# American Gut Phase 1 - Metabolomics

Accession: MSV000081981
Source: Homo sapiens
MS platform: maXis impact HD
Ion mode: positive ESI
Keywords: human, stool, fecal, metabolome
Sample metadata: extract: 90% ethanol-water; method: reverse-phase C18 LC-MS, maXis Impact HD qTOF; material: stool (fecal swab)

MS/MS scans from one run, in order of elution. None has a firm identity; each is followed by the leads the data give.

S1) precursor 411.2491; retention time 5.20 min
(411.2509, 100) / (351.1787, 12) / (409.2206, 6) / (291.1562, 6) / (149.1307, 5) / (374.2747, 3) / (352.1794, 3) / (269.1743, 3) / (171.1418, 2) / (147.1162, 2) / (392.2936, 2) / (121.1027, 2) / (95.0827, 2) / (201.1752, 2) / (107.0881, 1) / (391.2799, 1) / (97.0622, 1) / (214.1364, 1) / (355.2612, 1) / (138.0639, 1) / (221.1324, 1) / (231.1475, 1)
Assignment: Ion formula probably C24H36NaO4+. A better scan would help confirm this.

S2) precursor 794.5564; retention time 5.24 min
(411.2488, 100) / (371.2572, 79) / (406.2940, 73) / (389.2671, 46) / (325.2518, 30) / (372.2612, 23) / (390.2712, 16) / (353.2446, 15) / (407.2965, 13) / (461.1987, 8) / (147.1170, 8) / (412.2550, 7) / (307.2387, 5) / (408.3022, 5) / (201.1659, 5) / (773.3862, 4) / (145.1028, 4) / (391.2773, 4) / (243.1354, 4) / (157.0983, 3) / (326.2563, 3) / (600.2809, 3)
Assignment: Ion formula probably C48H76NO8+. Another ion of the same compound would help confirm this. (p = 0.84)

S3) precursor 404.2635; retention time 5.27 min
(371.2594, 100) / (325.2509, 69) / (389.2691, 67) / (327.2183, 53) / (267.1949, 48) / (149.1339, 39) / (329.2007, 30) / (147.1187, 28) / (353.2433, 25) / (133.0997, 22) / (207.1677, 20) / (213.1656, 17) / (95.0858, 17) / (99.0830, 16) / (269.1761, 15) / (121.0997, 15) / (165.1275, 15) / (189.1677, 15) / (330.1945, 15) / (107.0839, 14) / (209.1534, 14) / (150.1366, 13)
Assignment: Ion formula probably C20H38NO7+. A better scan would help confirm this. Much of the strong signal is not assigned to this ion.

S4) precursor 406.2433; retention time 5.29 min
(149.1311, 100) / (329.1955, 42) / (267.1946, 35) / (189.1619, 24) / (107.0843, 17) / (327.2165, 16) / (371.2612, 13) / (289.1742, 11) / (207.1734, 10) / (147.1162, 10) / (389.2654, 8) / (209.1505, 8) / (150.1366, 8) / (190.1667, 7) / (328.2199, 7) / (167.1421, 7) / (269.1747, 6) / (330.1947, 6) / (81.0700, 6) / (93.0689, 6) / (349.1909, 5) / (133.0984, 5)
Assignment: Ion C19H36NO8+, likely [M+NH4]+ of C19H32O8; structure open.

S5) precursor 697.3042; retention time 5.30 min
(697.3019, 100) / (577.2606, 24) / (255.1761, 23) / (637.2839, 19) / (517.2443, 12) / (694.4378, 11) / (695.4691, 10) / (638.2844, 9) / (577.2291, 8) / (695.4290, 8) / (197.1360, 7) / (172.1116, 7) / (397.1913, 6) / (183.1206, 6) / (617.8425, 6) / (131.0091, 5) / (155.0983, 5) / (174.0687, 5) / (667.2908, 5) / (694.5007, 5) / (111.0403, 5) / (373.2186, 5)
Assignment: Mass differences fit CH2O to 667.2908, C2H4O2 to 637.2839. Ion formula probably C32H50NaO15+. A better scan would help confirm this.

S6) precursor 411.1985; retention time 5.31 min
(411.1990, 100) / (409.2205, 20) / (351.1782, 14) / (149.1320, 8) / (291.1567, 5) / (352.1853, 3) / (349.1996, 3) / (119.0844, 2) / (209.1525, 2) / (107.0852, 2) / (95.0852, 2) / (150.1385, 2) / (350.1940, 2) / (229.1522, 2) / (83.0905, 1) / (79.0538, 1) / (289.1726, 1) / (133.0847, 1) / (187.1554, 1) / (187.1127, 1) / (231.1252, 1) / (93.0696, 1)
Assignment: Mass differences fit C2H4O2 to 351.1782. Ion C19H32NaO8+, likely [M+Na]+ of C19H32O8; structure open. Likely class: Carboxylic acids and derivatives. (p = 0.93)

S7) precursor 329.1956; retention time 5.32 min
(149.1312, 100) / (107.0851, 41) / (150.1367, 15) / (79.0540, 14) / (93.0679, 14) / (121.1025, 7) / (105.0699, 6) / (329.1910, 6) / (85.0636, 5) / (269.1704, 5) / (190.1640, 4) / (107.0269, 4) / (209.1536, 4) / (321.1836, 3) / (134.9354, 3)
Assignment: Mass differences fit C6H12O6 to 149.1312. Ion C17H29O6+, likely [M+H]+ of C17H28O6; structure open. Likely class: Carboxylic acids and derivatives. (p = 0.87)

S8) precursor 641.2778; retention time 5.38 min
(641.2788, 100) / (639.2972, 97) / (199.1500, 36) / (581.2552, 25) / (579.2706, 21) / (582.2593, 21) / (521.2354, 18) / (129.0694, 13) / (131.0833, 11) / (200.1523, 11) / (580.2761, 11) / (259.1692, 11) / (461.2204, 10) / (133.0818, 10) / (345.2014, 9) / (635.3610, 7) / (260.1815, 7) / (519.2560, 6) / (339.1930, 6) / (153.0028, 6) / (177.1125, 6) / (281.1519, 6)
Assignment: Mass differences fit C2H4O2 to 581.2552. Ion formula probably C29H46NaO14+. A better scan would help confirm this.
